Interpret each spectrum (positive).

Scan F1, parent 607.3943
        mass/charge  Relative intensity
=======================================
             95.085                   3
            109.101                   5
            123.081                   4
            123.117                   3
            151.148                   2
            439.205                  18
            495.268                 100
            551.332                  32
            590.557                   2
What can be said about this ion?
Ion C38H56O4P+, likely [M+H]+ of C38H55O4P; structure open. RT 33.5 min.
Possible structures for C38H55O4P [M+H]+ (probability): CC(C)(C)c1ccc(OP(=O)(Oc2ccc(C(C)(C)C)cc2C(C)(C)C)Oc2ccc(C(C)(C)C)cc2C(C)(C)C)cc1 (in silico), p=16% | (2-tert-butylphenyl) bis(2,4-ditert-butylphenyl) phosphate, CC(C)(C)c1ccc(OP(=O)(Oc2ccccc2C(C)(C)C)Oc2ccc(C(C)(C)C)cc2C(C)(C)C)c(C(C)(C)C)c1, p=4% | none of these, p=80%
Peak formulas, by exact mass: 109.101 = C8H13+ | 439.205 = C26H32O4P+ | 495.268 = C30H40O4P+ | 551.332 = C34H48O4P+

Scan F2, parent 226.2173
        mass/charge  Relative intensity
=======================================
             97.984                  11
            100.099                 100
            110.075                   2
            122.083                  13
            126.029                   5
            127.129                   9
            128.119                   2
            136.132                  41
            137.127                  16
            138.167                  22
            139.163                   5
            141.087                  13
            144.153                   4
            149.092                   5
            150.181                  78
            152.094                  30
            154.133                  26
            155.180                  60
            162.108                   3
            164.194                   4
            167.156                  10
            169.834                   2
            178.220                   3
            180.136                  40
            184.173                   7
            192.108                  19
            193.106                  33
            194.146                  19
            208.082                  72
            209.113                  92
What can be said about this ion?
Tentative composition C14H28NO+. This scan alone may not settle the call. Some main peaks are unassigned, so the spectrum may be mixed. RT 33.5 min.

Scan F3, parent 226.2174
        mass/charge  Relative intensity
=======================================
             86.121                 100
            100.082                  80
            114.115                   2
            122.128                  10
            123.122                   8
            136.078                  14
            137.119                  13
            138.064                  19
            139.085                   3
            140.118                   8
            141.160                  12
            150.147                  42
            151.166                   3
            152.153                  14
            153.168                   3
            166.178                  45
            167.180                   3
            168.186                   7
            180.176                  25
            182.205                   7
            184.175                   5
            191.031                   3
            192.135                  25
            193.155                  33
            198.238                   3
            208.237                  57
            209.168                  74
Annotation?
Tentative composition C14H28NO+. This scan alone may not settle the call. Some main peaks are unassigned, so the spectrum may be mixed. RT 33.6 min.

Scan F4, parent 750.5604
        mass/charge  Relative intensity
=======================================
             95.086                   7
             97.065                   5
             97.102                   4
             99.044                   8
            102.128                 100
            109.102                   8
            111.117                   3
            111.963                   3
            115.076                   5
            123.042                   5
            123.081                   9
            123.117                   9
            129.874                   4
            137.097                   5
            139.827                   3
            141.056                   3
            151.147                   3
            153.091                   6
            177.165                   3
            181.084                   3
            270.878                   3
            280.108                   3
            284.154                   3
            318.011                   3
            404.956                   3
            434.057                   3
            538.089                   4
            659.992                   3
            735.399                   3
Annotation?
By mass alone: 137.097 C9H13O+, 123.117 C9H15+, 123.081 C8H11O+, 109.102 C8H13+, 102.128 C6H16N+, 99.044 C5H7O2+, 97.065 C6H9O+, 95.086 C7H11+. No formula scored well. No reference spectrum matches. RT 33.5 min.

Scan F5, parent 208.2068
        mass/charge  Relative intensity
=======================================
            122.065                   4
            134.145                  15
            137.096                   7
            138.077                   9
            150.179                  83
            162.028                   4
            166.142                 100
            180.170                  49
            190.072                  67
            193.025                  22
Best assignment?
Tentative composition C14H26N+. Some main peaks are unassigned, so the spectrum may be mixed. RT 33.6 min.

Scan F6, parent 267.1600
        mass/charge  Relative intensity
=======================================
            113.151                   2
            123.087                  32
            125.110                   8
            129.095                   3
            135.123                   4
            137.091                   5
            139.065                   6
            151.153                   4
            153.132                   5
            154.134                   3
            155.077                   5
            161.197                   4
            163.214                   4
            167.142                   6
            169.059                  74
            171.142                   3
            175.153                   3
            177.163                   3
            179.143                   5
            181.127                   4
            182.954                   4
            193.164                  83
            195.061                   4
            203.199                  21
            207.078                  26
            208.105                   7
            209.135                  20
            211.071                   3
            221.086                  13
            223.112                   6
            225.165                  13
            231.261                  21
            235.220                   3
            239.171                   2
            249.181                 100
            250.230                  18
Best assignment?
The ion is C15H23O4+. This scan alone may not settle the call. Some main peaks are unassigned, so the spectrum may be mixed. RT 33.5 min.

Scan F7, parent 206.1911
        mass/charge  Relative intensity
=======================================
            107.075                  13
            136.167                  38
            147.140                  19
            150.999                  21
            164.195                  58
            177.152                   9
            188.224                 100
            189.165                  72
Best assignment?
Tentative composition C14H24N+. Some main peaks are unassigned, so the spectrum may be mixed. RT 33.6 min.

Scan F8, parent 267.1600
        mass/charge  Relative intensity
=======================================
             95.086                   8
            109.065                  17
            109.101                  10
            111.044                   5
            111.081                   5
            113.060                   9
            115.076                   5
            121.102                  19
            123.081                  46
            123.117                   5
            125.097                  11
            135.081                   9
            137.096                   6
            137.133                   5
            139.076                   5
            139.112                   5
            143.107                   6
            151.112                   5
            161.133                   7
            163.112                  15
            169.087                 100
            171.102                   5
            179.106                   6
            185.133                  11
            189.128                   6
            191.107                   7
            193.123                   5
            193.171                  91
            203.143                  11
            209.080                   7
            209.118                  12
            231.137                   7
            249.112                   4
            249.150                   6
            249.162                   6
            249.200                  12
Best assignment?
Ion C15H23O4+, likely [M+H]+ of C15H22O4; structure open. RT 33.5 min.
Peak formulas, by exact mass: 95.086 = C7H11+ | 109.065 = C7H9O+ | 109.101 = C8H13+ | 111.044 = C6H7O2+ | 111.081 = C7H11O+ | 113.060 = C6H9O2+ | 115.076 = C6H11O2+ | 121.102 = C9H13+ | 123.081 = C8H11O+ | 123.117 = C9H15+ | 125.097 = C8H13O+ | 135.081 = C9H11O+ | 137.096 = C9H13O+ | 137.133 = C10H17+ | 139.076 = C8H11O2+ | 139.112 = C9H15O+ | 143.107 = C8H15O2+ | 151.112 = C10H15O+ | 161.133 = C12H17+ | 163.112 = C11H15O+ | 169.087 = C9H13O3+ | 171.102 = C9H15O3+ | 185.133 = C14H17+ | 189.128 = C13H17O+ | 191.107 = C12H15O2+ | 193.123 = C12H17O2+ | 203.143 = C14H19O+ | 209.118 = C12H17O3+ | 249.150 = C15H21O3+

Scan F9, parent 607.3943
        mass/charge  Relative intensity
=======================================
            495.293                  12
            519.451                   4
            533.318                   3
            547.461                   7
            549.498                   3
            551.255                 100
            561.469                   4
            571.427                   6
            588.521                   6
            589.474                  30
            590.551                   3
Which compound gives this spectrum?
Tentative composition C38H56O4P+. This scan alone may not settle the call. Some main peaks are unassigned, so the spectrum may be mixed. RT 33.5 min.

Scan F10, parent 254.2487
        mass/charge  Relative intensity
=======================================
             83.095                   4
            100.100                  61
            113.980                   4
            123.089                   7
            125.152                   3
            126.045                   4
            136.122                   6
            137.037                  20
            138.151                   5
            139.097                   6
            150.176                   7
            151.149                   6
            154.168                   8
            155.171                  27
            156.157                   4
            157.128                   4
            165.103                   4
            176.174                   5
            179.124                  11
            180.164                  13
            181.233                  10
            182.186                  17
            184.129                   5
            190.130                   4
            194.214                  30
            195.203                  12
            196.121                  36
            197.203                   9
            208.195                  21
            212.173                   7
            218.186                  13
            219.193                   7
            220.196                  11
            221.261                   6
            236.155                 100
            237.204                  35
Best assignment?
Tentative composition C16H32NO+. Some main peaks are unassigned, so the spectrum may be mixed. RT 33.6 min.

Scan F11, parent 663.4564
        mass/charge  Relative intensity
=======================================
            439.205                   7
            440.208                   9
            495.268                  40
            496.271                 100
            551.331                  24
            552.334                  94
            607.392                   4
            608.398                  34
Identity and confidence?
Likely Tris(2,4-di-tert-butylphenyl)phosphate, CC(C)(C)c1ccc(OP(=O)(Oc2ccc(C(C)(C)C)cc2C(C)(C)C)Oc2ccc(C(C)(C)C)cc2C(C)(C)C)c(C(C)(C)C)c1 (C42H63O4P, [M+H]+). RT 33.6 min.

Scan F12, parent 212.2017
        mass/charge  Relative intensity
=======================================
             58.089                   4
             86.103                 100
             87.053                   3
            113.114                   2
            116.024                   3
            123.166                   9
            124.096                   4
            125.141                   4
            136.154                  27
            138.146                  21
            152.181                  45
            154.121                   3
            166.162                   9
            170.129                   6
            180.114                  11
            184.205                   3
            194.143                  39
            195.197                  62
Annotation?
Tentative composition C13H26NO+. This scan alone may not settle the call. Some main peaks are unassigned, so the spectrum may be mixed. RT 33.6 min.

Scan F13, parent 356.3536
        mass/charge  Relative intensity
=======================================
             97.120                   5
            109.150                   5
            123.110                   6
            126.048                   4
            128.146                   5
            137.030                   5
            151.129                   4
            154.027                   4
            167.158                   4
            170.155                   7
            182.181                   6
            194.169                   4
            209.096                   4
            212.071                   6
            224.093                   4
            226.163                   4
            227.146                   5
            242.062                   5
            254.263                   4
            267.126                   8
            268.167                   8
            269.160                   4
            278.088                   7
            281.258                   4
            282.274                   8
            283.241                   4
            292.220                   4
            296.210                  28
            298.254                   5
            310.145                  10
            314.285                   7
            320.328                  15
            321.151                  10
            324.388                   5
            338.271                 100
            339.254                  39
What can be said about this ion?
Tentative composition C22H46NO2+. Some main peaks are unassigned, so the spectrum may be mixed. RT 33.6 min.

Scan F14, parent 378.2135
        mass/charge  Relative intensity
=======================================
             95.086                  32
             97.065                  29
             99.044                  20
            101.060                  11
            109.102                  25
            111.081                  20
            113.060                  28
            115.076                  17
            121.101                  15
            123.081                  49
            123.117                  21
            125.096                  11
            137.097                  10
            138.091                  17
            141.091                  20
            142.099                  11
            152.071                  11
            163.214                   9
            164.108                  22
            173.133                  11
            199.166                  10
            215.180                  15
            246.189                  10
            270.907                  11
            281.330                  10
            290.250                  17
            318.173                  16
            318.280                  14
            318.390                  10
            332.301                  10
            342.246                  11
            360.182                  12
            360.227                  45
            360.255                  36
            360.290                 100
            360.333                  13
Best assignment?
By mass alone: 173.133 C13H17+, 164.108 C10H14NO+, 152.071 C8H10NO2+, 137.097 C9H13O+, 123.117 C9H15+, 123.081 C8H11O+, 121.101 C9H13+, 115.076 C6H11O2+, 111.081 C7H11O+, 109.102 C8H13+, 101.060 C5H9O2+, 99.044 C5H7O2+, 97.065 C6H9O+, 95.086 C7H11+. No formula scored well. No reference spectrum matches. RT 33.5 min.

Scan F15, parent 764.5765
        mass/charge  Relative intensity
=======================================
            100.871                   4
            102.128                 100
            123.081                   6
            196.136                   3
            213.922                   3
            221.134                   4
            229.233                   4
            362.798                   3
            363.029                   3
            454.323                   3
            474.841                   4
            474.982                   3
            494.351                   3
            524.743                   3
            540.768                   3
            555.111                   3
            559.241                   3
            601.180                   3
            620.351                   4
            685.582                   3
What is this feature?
By mass alone: 123.081 C8H11O+, 102.128 C6H16N+. No formula scored well. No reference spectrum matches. RT 33.5 min.

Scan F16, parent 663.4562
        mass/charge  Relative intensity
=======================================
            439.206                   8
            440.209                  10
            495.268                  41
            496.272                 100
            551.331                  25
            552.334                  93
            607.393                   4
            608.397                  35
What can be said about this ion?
Likely Tris(2,4-di-tert-butylphenyl)phosphate, CC(C)(C)c1ccc(OP(=O)(Oc2ccc(C(C)(C)C)cc2C(C)(C)C)Oc2ccc(C(C)(C)C)cc2C(C)(C)C)c(C(C)(C)C)c1 (C42H63O4P, [M+H]+). RT 33.5 min.

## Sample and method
Organism: Homo sapiens
MS platform: LTQ Orbitrap Velos
This injection: strain: HEK293T-ACE2; material: cells; time: 24 h; treatment: SARS-CoV-2 infection (USA-WA1/2020)
Dataset: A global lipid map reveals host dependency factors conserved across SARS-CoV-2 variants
